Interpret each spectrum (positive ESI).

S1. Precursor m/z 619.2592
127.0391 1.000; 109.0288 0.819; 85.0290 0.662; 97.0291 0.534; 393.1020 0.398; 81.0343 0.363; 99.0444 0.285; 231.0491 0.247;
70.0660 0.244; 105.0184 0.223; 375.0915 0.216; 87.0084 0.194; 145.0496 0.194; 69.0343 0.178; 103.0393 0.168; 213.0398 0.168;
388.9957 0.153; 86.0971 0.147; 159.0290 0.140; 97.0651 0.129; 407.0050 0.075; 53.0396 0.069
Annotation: Fragments with one fitting formula: 159.0290 C6H7O5+, 127.0391 C6H7O3+, 109.0288 C6H5O2+, 105.0184 C3H5O4+, 103.0393 C4H7O3+, 99.0444 C5H7O2+, 97.0651 C6H9O+, 97.0291 C5H5O2+, 87.0084 C3H3O3+, 86.0971 C5H12N+, 85.0290 C4H5O2+. Formula: undetermined. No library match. CE 27.5.

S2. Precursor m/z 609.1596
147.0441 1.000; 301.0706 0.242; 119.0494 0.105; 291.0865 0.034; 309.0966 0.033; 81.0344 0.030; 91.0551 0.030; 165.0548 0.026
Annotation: [M+H]+ of C31H28O13; a weak lead is COc1cc(O)c2c(=O)c(OC3OC(COC(=O)C=Cc4ccc(O)cc4)C(O)C(O)C3O)c(-c3ccc(O)cc3)oc2c1 or something close to it. Confidence 0.51. CE 27.5.
Fragment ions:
- 301.0706: C16H13O6+
- 147.0441: C9H7O2+
- 119.0494: C8H7O+
Chance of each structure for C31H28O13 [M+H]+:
- COc1cc(O)c2c(=O)c(OC3OC(COC(=O)C=Cc4ccc(O)cc4)C(O)C(O)C3O)c(-c3ccc(O)cc3)oc2c1, p=13%
- COc1ccc(-c2oc3cc(O)cc(O)c3c(=O)c2OC2OC(COC(=O)C=Cc3ccc(O)cc3)C(O)C(O)C2O)cc1, p=7%
- something else, p=80%

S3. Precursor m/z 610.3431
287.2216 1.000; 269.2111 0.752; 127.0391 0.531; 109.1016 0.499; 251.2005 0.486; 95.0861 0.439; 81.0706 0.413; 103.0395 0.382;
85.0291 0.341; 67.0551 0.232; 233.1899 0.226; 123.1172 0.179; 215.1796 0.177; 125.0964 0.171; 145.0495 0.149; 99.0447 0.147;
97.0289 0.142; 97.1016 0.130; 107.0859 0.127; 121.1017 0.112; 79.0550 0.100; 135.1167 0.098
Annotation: Ion formula probably C28H52NO13+. Confidence 0.84. CE 27.5.
Fragment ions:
- 287.2216: C16H31O4+
- 269.2111: C16H29O3+
- 251.2005: C16H27O2+
- 233.1899: C16H25O+
- 215.1796: C16H23+
- 145.0495: C6H9O4+
- 135.1167: C10H15+
- 127.0391: C6H7O3+
- 125.0964: C8H13O+
- 123.1172: C9H15+
- 121.1017: C9H13+
- 109.1016: C8H13+
- 107.0859: C8H11+
- 103.0395: C4H7O3+
- 99.0447: C5H7O2+
- 97.1016: C7H13+
- 97.0289: C5H5O2+
- 95.0861: C7H11+
- 85.0291: C4H5O2+
- 81.0706: C6H9+
- 79.0550: C6H7+
- 67.0551: C5H7+

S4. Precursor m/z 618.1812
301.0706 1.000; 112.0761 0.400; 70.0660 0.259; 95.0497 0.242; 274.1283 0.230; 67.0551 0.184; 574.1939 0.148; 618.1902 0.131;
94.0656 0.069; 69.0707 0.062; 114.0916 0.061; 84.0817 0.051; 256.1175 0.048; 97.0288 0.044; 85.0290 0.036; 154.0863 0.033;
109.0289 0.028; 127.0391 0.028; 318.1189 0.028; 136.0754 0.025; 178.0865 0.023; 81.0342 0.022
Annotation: Precursor loses CO2 to 574.1939. Candidate ion formulas, none certain: C29H32NO14+ (score 0.76, explains 78%). If C29H32NO14+: main product ions: 574.1939 C28H32NO12+, 301.0706 C16H13O6+, 274.1283 C12H20NO6+, 256.1175 C12H18NO5+, 97.0288 C5H5O2+, 95.0497 C6H7O+, 69.0707 C5H9+, 67.0551 C5H7+. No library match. CE 27.5.

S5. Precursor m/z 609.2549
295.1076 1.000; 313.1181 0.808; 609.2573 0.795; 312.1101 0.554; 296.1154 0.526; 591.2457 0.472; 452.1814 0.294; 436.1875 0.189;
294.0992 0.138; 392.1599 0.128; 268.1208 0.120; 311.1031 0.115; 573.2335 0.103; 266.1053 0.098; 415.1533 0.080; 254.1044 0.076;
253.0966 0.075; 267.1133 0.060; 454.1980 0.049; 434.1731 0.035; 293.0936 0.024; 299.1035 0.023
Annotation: Precursor loses H2O to 591.2457, 2 H2O to 573.2335. Formula: undetermined. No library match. CE 27.5.

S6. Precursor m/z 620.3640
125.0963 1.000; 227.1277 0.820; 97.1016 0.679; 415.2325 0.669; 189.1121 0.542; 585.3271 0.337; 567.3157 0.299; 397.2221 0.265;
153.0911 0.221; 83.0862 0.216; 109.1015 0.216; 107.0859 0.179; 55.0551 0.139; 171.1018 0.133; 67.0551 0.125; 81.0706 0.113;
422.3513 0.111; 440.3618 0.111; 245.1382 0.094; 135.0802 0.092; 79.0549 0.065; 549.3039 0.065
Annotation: Ion formula probably C30H54NO12+. CE 27.5.
Fragment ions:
- 585.3271: C30H49O11+ (loss of H2O + NH3)
- 567.3157: C30H47O10+ (loss of 2 H2O + NH3)
- 415.2325: C21H35O8+
- 397.2221: C21H33O7+
- 245.1382: C12H21O5+
- 227.1277: C12H19O4+
- 189.1121: C9H17O4+
- 171.1018: C9H15O3+
- 153.0911: C9H13O2+
- 135.0802: C9H11O+
- 125.0963: C8H13O+
- 109.1015: C8H13+
- 107.0859: C8H11+
- 97.1016: C7H13+
- 83.0862: C6H11+
- 81.0706: C6H9+
- 79.0549: C6H7+
- 67.0551: C5H7+
- 55.0551: C4H7+

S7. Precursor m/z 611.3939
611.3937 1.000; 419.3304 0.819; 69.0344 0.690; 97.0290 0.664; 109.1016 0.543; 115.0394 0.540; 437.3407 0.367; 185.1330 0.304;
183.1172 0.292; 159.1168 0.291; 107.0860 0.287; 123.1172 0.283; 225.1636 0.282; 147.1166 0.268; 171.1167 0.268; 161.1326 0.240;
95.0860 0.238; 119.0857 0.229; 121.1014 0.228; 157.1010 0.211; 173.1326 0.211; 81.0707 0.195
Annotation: Ion formula probably C37H55O7+. Confidence 0.88. CE 27.5.
Fragment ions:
- 611.3937: C37H55O7+ (precursor)
- 437.3407: C30H45O2+ (loss of C7H10O5)
- 419.3304: C30H43O+ (loss of C7H12O6)
- 225.1636: C17H21+
- 185.1330: C14H17+
- 183.1172: C14H15+
- 173.1326: C13H17+
- 171.1167: C13H15+
- 161.1326: C12H17+
- 159.1168: C12H15+
- 157.1010: C12H13+
- 147.1166: C11H15+
- 123.1172: C9H15+
- 121.1014: C9H13+
- 119.0857: C9H11+
- 115.0394: C5H7O3+
- 109.1016: C8H13+
- 107.0860: C8H11+
- 97.0290: C5H5O2+
- 95.0860: C7H11+
- 81.0707: C6H9+
- 69.0344: C4H5O+

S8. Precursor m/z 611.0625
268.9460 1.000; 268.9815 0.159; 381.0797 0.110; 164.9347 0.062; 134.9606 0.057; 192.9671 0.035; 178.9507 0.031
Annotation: Reads as inorganic or metal-containing ion. Confidence 0.80. CE 27.5.

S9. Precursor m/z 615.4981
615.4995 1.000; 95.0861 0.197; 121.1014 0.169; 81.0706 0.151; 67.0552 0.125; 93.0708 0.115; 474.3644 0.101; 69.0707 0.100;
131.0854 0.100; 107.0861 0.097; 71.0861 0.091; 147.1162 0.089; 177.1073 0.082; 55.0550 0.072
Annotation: Ion formula probably C39H67O5+. This spectrum alone may not be enough to confirm it. Confidence 0.69. CE 27.5.
Fragment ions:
- 615.4995: C39H67O5+ (precursor)
- 147.1162: C11H15+
- 131.0854: C10H11+
- 121.1014: C9H13+
- 107.0861: C8H11+
- 95.0861: C7H11+
- 93.0708: C7H9+
- 81.0706: C6H9+
- 71.0861: C5H11+
- 69.0707: C5H9+
- 67.0552: C5H7+
- 55.0550: C4H7+

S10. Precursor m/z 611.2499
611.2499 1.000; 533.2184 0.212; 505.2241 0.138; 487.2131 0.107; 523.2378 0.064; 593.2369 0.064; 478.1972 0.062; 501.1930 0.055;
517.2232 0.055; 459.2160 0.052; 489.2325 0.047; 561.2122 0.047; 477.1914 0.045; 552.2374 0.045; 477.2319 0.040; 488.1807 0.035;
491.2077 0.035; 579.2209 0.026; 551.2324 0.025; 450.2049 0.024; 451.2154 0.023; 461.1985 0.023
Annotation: Ion formula probably C34H35N4O7+. Confidence 0.83. CE 27.5.
Fragment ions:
- 611.2499: C34H35N4O7+ (precursor)
- 561.2122: C33H29N4O5+ (loss of CH6O2)
- 533.2184: C32H29N4O4+ (loss of C2H6O3)
- 523.2378: C33H33NO5+•
- 489.2325: C33H31NO3+•
- 488.1807: C27H26N3O6+ (loss of C7H9NO)
- 478.1972: C26H28N3O6+ (loss of C8H7NO)
- 477.2319: C32H31NO3+•
- 461.1985: C29H25N4O2+ (loss of C5H10O5)
- 451.2154: C30H29NO3+•
Chance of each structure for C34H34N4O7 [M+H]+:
- CCC1=C(C)c2cc3nc(cc4[nH]c(c5c6[nH]c(cc1n2)c(C)c6C(=O)OC5=O)C(CCC(=O)OC)C4(C)O)C(C)=C3C(C)=O, p=20%
- C=Cc1c(C)c2cc3[nH]c(cc4nc(cc5nc(cc1[nH]2)C(C(O)O)=C5CCC(=O)O)C(CCC(=O)O)=C4C)c(CO)c3C=C, p=10%
- C=CC1=C(CO)c2cc3[nH]c(cc4nc(cc5[nH]c(cc1n2)c(C)c5C=C)C(C(O)O)=C4CCC(=O)O)c(CCC(=O)O)c3C, p=3%
- something else, p=67%

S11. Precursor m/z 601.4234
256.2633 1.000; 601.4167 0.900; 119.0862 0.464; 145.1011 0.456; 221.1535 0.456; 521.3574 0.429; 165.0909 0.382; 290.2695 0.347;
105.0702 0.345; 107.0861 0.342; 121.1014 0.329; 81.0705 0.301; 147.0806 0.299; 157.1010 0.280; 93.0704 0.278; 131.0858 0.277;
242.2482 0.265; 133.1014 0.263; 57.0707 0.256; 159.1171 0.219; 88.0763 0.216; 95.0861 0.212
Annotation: Fragments with one fitting formula: 159.1171 C12H15+, 157.1010 C12H13+, 145.1011 C11H13+, 133.1014 C10H13+, 131.0858 C10H11+, 121.1014 C9H13+, 119.0862 C9H11+, 107.0861 C8H11+, 105.0702 C8H9+, 95.0861 C7H11+, 93.0704 C7H9+, 88.0763 C4H10NO+, 81.0705 C6H9+. Formula: undetermined. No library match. CE 27.5.

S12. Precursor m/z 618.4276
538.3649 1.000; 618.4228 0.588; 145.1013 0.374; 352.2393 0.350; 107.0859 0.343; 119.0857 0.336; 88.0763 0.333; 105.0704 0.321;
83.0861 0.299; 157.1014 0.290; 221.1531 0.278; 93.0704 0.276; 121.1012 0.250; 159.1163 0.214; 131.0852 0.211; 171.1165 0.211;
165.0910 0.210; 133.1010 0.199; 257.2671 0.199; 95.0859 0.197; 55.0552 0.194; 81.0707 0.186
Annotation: Fragments with one fitting formula: 171.1165 C13H15+, 157.1014 C12H13+, 145.1013 C11H13+, 133.1010 C10H13+, 131.0852 C10H11+, 121.1012 C9H13+, 119.0857 C9H11+, 107.0859 C8H11+, 105.0704 C8H9+, 95.0859 C7H11+, 93.0704 C7H9+, 88.0763 C4H10NO+, 83.0861 C6H11+. Candidate ion formulas, none certain: C38H56N3O4+ (score 0.12, explains 87%). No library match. CE 27.5.

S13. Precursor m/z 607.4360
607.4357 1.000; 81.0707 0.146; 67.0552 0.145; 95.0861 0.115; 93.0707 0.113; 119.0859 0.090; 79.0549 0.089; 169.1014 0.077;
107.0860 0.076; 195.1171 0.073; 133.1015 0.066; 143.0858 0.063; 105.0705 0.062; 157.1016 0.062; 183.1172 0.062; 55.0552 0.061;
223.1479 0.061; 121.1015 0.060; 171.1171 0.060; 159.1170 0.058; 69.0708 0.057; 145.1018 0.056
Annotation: Fragments with one fitting formula: 171.1171 C13H15+, 169.1014 C13H13+, 159.1170 C12H15+, 157.1016 C12H13+, 145.1018 C11H13+, 143.0858 C11H11+, 133.1015 C10H13+, 121.1015 C9H13+, 119.0859 C9H11+, 107.0860 C8H11+, 105.0705 C8H9+, 95.0861 C7H11+, 79.0549 C6H7+. Formula: undetermined. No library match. CE 27.5.

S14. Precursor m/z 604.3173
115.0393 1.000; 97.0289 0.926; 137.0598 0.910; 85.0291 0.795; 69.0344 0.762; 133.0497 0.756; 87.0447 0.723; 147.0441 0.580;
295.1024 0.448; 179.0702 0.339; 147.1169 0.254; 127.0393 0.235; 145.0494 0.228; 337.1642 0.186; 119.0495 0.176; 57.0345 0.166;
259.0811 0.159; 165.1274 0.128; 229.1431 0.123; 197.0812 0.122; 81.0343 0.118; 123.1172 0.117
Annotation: Likely formula C25H46O15 ([M+NH4]+, ion C25H50NO15+). Confidence 0.81. CE 27.5.
Fragment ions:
- 295.1024: C11H19O9+
- 259.0811: C11H15O7+
- 229.1431: C12H21O4+
- 197.0812: C10H13O4+
- 179.0702: C10H11O3+
- 165.1274: C11H17O+
- 147.1169: C11H15+
- 147.0441: C9H7O2+
- 145.0494: C6H9O4+
- 137.0598: C8H9O2+
- 133.0497: C5H9O4+
- 127.0393: C6H7O3+
- 123.1172: C9H15+
- 119.0495: C8H7O+
- 115.0393: C5H7O3+
- 97.0289: C5H5O2+
- 87.0447: C4H7O2+
- 85.0291: C4H5O2+
- 81.0343: C5H5O+
- 69.0344: C4H5O+
- 57.0345: C3H5O+

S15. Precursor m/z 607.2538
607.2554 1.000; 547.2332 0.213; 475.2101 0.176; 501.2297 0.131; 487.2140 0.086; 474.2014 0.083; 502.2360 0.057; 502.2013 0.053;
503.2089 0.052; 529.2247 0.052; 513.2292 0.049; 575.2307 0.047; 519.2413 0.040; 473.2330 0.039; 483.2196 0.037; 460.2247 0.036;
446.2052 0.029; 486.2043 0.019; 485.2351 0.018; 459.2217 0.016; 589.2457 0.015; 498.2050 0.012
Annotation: Ion formula probably C35H35N4O6+. Confidence 0.58. CE 27.5.
Fragment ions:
- 607.2554: C35H35N4O6+ (precursor)
- 589.2457: C35H33N4O5+ (loss of H2O)
- 575.2307: C34H31N4O5+ (loss of CH4O)
- 547.2332: C33H31N4O4+ (loss of C2H4O2)
- 529.2247: C33H29N4O3+ (loss of C2H6O3)
- 503.2089: C31H27N4O3+ (loss of C4H8O3)
- 502.2013: C33H28NO4+ (loss of C2H7N3O2)
- 485.2351: C32H29N4O+ (loss of C3H6O5)
- 483.2196: C32H27N4O+ (loss of C3H8O5)
- 475.2101: C27H29N3O5+•
- 460.2247: C27H30N3O4+ (loss of C8H5NO2)
Chance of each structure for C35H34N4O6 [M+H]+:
- C=Cc1c(C)c2cc3nc(cc4[nH]c(cc5nc(cc1[nH]2)C(C)=C5CCC(=O)O)c(C)c4C=CC(=O)O)C(CCC(=O)O)=C3C, p=22%
- C=CC1=C(C)c2cc3[nH]c(cc4nc(cc5[nH]c(cc1n2)c(C)c5CCC(=O)O)C(C)=C4C=CC(=O)O)c(CCC(=O)O)c3C, p=13%
- something else, p=65%

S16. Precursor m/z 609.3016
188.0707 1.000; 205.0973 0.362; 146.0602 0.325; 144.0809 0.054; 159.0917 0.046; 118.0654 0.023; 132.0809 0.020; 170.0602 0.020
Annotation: Fragments with one fitting formula: 144.0809 C10H10N+. Candidate ion formulas, none certain: C30H45N2O11+ (score 0.49, explains 96%). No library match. CE 27.5.

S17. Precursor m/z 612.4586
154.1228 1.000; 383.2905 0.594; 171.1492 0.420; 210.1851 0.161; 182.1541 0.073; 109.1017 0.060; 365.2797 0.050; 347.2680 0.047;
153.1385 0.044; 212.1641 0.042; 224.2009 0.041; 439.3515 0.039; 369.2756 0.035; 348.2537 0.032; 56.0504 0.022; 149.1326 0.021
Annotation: Fragments with one fitting formula: 171.1492 C9H19N2O+, 154.1228 C9H16NO+, 109.1017 C8H13+. Candidate ion formulas, none certain: C33H62N3O7+ (score 0.14, explains 90%). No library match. CE 27.5.

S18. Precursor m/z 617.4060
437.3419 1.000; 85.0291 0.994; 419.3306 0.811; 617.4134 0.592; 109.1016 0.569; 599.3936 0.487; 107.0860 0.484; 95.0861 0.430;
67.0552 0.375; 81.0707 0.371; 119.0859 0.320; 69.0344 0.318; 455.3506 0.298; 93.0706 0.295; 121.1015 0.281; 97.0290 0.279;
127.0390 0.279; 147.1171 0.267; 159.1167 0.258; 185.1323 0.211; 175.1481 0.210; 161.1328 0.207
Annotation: Candidate ion formulas, none certain: C36H57O8+ (score 0.73, explains 82%). Top candidate: [M+H]+ of C36H56O8. If C36H57O8+: assigned ions: 599.3936 C36H55O7+, 437.3419 C30H45O2+, 419.3306 C30H43O+, 185.1323 C14H17+, 175.1481 C13H19+, 161.1328 C12H17+, 159.1167 C12H15+, 147.1171 C11H15+, 127.0390 C6H7O3+, 121.1015 C9H13+, 119.0859 C9H11+, 109.1016 C8H13+, 107.0860 C8H11+, 97.0290 C5H5O2+, 95.0861 C7H11+, 93.0706 C7H9+, 85.0291 C4H5O2+, 81.0707 C6H9+, 69.0344 C4H5O+, 67.0552 C5H7+. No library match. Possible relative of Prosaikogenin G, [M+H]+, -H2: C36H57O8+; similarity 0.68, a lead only. CE 27.5.

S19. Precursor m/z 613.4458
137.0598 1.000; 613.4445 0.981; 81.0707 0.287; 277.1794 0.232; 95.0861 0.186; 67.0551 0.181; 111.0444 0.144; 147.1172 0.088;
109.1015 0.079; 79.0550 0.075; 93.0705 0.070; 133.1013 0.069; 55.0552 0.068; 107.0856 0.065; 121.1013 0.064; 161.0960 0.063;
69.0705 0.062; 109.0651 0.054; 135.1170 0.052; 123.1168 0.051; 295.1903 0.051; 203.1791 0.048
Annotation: Ion formula probably C38H61O6+. Confidence 0.69. CE 27.5.
Fragment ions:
- 613.4445: C38H61O6+ (precursor)
- 295.1903: C17H27O4+
- 277.1794: C17H25O3+
- 203.1791: C15H23+
- 161.0960: C11H13O+
- 147.1172: C11H15+
- 137.0598: C8H9O2+
- 135.1170: C10H15+
- 133.1013: C10H13+
- 123.1168: C9H15+
- 121.1013: C9H13+
- 111.0444: C6H7O2+
- 109.1015: C8H13+
- 109.0651: C7H9O+
- 107.0856: C8H11+
- 95.0861: C7H11+
- 93.0705: C7H9+
- 81.0707: C6H9+
- 79.0550: C6H7+
- 69.0705: C5H9+
- 67.0551: C5H7+
- 55.0552: C4H7+

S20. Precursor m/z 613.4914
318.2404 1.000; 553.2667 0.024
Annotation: Ion formula probably C36H66N2NaO4+. Confidence 0.51. CE 27.5.
Fragment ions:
- 318.2404: C18H33NNaO2+

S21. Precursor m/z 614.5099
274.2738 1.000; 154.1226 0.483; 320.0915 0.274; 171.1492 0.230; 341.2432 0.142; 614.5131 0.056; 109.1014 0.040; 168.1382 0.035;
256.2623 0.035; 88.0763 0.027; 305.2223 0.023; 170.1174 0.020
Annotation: Fragments with one fitting formula: 171.1492 C9H19N2O+, 154.1226 C9H16NO+. Candidate ion formulas, none certain: C34H68N3O6+ (score 0.20, explains 91%). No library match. CE 27.5.

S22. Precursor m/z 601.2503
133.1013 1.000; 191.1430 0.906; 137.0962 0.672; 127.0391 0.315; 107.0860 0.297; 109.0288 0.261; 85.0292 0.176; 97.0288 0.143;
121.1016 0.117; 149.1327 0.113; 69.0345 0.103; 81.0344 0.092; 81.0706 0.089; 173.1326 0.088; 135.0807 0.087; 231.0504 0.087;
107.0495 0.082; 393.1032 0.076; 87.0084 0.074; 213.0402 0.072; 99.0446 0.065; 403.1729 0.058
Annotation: Likely formula C28H40O14 ([M+H]+, ion C28H41O14+). Confidence 0.85. CE 27.5.
Fragment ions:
- 393.1032: C15H21O12+
- 231.0504: C9H11O7+
- 213.0402: C9H9O6+
- 191.1430: C13H19O+
- 173.1326: C13H17+
- 149.1327: C11H17+
- 137.0962: C9H13O+
- 135.0807: C9H11O+
- 133.1013: C10H13+
- 127.0391: C6H7O3+
- 121.1016: C9H13+
- 109.0288: C6H5O2+
- 107.0860: C8H11+
- 107.0495: C7H7O+
- 99.0446: C5H7O2+
- 97.0288: C5H5O2+
- 87.0084: C3H3O3+
- 85.0292: C4H5O2+
- 81.0706: C6H9+
- 81.0344: C5H5O+
- 69.0345: C4H5O+
Chance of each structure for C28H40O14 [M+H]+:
- CC1=CC(=O)CC(C)(C)C1C=CC(C)OC1OC(COC(=O)CC(=O)O)C(O)C(OC(=O)CC(C)(O)CC(=O)O)C1O (in silico), p=15%
- something else, p=85%

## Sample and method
Organism listed for the study: Astragalus membranaceus
MS platform: Q Exactive
Study: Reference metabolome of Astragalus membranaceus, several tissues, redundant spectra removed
